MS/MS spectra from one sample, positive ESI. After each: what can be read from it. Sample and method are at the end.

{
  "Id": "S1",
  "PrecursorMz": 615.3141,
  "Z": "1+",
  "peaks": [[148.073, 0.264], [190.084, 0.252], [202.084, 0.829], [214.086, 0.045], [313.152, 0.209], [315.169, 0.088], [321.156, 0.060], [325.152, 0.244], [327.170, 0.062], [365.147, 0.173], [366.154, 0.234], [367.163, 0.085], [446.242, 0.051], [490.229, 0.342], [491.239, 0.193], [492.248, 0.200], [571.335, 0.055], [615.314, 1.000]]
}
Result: [M+Na]+ of C33H44N4O6; best candidate, uncertain: Urobilinogen, CCC1=C(C)C(Cc2[nH]c(Cc3[nH]c(CC4NC(=O)C(C)=C4CC)c(C)c3CCC(=O)O)c(CCC(=O)O)c2C)NC1=O. Class: Tetrapyrroles and derivatives. Confidence 0.67. Retention time: 231 s.
Ranked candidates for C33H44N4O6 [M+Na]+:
Urobilinogen, CCC1=C(C)C(Cc2[nH]c(Cc3[nH]c(CC4NC(=O)C(C)=C4CC)c(C)c3CCC(=O)O)c(CCC(=O)O)c2C)NC1=O 0.67
CCC1=C(C)C(Cc2[nH]c(Cc3[nH]c(CC4NC(=O)C(CC)=C4C)c(C)c3CCC(=O)O)c(CCC(=O)O)c2C)NC1=O 0.08
something else 0.25
Peak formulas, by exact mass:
615.314 = C33H44N4NaO6+ (precursor)
490.229 = C26H33N3NaO5+
327.170 = C19H23N2O3+
315.169 = C16H24N2NaO3+
214.086 = C13H12NO2+
202.084 = C10H13NNaO2+
190.084 = C9H13NNaO2+
148.073 = C7H11NNaO+

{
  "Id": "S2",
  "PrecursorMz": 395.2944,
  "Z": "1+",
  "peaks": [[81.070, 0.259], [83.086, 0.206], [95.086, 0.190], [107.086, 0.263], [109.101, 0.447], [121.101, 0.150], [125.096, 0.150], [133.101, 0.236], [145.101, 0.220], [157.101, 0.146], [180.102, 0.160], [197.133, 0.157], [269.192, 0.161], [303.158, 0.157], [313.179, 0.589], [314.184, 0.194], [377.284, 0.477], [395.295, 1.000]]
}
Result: Neutral losses: H2O to 377.284. Fragments with one fitting formula: 157.101 C12H13+, 145.101 C11H13+, 133.101 C10H13+, 125.096 C8H13O+, 121.101 C9H13+, 109.101 C8H13+, 107.086 C8H11+, 95.086 C7H11+, 83.086 C6H11+, 81.070 C6H9+. No formula scored well. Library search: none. Retention time: 229 s.

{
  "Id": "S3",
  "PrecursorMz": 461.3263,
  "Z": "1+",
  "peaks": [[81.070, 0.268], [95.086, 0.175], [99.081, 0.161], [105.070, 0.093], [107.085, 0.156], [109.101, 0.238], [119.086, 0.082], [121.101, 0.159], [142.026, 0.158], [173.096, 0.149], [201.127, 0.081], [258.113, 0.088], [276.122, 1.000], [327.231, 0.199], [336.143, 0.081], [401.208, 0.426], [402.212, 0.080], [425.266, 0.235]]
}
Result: Composition C28H45O5+; not identified further. Class: Steroids and steroid derivatives. A better scan would help confirm this. Confidence 0.98. Retention time: 232 s.
Peak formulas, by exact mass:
327.231 = C22H31O2+
201.127 = C14H17O+
173.096 = C12H13O+
142.026 = C6H6O4+•
121.101 = C9H13+
119.086 = C9H11+
109.101 = C8H13+
107.085 = C8H11+
105.070 = C8H9+
99.081 = C6H11O+
95.086 = C7H11+
81.070 = C6H9+

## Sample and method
Sample origin: Rattus norvegicus
Mass spectrometer: maXis
Method: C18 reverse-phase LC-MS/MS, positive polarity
Material: feces
Dataset: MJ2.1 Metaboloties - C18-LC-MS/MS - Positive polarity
